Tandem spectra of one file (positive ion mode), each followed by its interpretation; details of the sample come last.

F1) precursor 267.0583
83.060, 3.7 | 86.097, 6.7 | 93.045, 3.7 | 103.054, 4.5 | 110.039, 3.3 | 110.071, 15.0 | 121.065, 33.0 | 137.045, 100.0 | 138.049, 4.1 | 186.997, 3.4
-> Low-mass fragments fit 137.045 C5H5N4O+. Formula: undetermined. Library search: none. Observed at 31 s.

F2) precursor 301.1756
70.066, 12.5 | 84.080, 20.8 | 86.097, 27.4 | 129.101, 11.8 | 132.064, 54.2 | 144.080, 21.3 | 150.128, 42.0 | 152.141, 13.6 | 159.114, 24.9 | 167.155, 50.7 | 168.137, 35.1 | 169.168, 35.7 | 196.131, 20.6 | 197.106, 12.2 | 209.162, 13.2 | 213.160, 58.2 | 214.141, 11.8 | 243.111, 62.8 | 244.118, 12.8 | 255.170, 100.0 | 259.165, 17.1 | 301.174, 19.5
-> Likely formula C14H24N2O5 ([M+H]+, ion C14H25N2O5+). Observed at 180 s.
Peak assignments: 301.174: C14H25N2O5+ precursor; 259.165: C12H23N2O4+; 255.170: C13H23N2O3+; 244.118: C11H18NO5+; 213.160: C11H21N2O2+; 168.137: C10H18NO+; 144.080: C10H10N+; 132.064: C5H10NO3+; 129.101: C6H13N2O+; 86.097: C5H12N+; 84.080: C5H10N+; 70.066: C4H8N+
Ranked candidates for C14H24N2O5 [M+H]+: CC(=O)NC(CCCCNC1(C(=O)O)CCCC1)C(=O)O (in silico) (0.17); something else (0.83)

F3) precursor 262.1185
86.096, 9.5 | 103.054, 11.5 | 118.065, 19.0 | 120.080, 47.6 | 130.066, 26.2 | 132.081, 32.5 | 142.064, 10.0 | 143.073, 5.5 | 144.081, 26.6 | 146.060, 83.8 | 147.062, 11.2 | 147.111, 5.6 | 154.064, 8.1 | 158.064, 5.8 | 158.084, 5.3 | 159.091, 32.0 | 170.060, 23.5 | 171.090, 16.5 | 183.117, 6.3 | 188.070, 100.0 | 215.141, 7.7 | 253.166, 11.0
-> [M+H]+ of C13H15N3O3; a weak lead is Glycyl-tryptophan, NCC(=O)NC(Cc1c[nH]c2ccccc12)C(=O)O or something close to it. Likely class: Carboxylic acids and derivatives. Observed at 192 s.
Peak assignments: 188.070: C11H10NO2+; 171.090: C11H11N2+; 170.060: C11H8NO+; 159.091: C10H11N2+; 154.064: C11H8N+; 146.060: C9H8NO+; 144.081: C10H10N+; 132.081: C9H10N+; 120.080: C8H10N+; 118.065: C8H8N+; 103.054: C8H7+; 86.096: C5H12N+
Ranked candidates for C13H15N3O3 [M+H]+: Glycyl-tryptophan, NCC(=O)NC(Cc1c[nH]c2ccccc12)C(=O)O (0.49); something else (0.51)

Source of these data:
Organism: Acinonyx jubatus
Acquired on: maXis
Preparation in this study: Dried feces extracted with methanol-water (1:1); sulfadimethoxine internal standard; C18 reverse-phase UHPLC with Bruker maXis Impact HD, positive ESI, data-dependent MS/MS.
This injection: material: feces; health: healthy; treatment: diet change to new meat diet; time: DAY 3; method: C18 positive ESI maXis
Data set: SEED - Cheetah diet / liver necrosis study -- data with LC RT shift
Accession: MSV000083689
